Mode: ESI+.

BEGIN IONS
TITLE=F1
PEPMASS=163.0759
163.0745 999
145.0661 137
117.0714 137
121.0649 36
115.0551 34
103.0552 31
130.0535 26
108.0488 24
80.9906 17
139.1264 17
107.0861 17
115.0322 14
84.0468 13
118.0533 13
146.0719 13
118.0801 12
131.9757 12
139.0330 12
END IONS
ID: Losses from the precursor: H2O to 145.0661, C2H2O to 121.0649, CH2O2 to 117.0714, C2H4O2 to 103.0552. Composition C10H11O2+; not identified further. This scan alone may not settle the call. Retention time: 147 s.

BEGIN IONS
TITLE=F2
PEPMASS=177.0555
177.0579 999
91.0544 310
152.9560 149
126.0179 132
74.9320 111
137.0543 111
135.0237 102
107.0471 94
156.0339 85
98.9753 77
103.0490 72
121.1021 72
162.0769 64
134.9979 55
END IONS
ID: Losses from the precursor: C3H2O3 to 91.0544. Low-mass fragments fit 103.0490 C3H7N2O2+, 91.0544 C7H7+. Often a marker: 91.0544 (benzyl or tropylium); isomers are possible. Retention time: 156 s.

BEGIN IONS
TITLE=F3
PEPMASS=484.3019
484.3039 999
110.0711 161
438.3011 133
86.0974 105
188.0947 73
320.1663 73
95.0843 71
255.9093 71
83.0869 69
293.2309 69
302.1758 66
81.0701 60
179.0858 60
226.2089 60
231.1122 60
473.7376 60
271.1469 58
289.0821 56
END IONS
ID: Low-mass fragments fit 86.0974 C5H12N+, 81.0701 C6H9+. Often a marker: 86.0974 (leucine or isoleucine immonium); isomers are possible. Retention time: 162 s.

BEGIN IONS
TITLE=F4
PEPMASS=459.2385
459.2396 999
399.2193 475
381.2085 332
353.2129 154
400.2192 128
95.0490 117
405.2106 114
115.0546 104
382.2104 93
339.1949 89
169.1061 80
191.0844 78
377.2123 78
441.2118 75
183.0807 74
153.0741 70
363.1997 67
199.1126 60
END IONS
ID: Tentative composition C26H35O7+. This scan alone may not settle the call. Retention time: 184 s.

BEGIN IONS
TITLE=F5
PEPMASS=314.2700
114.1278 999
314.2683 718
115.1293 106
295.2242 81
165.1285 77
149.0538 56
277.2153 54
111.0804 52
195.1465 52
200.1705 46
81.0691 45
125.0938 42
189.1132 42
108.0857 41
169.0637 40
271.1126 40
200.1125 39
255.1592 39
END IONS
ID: Fragments: 114.1278 C7H16N+, 111.0804 C7H11O+, 81.0691 C6H9+. Ion C18H36NO3+, likely [M+H]+ of C18H35NO3; structure open. Confidence 0.78. Retention time: 188 s.

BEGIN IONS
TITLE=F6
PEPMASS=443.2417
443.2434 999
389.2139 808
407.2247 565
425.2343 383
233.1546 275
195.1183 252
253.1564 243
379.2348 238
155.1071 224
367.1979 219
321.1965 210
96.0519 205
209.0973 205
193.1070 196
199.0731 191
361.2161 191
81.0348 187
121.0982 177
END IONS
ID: Low-mass fragments fit 155.1071 C9H15O2+. Retention time: 205 s.

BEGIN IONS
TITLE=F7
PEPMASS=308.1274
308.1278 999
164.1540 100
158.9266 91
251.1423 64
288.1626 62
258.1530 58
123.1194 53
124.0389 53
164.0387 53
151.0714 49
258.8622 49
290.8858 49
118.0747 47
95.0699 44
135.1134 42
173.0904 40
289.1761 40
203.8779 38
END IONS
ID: Composition C17H19NNaO3+; not identified further. Another ion of the same compound would help confirm this. Retention time: 230 s.

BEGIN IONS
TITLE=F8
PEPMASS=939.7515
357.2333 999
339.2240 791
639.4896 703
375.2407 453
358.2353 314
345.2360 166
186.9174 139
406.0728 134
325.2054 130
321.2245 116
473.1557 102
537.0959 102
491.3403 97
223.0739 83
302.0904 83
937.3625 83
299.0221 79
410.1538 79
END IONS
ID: A weak lead: PC 46:4, C54H100NO8P, [M+NH4]+. Confidence 0.56. Retention time: 328 s.

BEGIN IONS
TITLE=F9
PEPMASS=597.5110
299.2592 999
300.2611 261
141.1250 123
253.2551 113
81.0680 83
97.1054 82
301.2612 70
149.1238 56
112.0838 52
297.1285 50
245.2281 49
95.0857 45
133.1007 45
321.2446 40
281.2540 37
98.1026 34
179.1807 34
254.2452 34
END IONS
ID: Tentative composition C36H69O6+. This scan alone may not settle the call. Confidence 0.77. Retention time: 339 s.

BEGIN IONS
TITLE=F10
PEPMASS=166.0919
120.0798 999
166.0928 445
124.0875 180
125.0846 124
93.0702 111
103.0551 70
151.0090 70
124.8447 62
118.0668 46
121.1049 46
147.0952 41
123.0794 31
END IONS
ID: Unassigned. Retention time: 589 s.
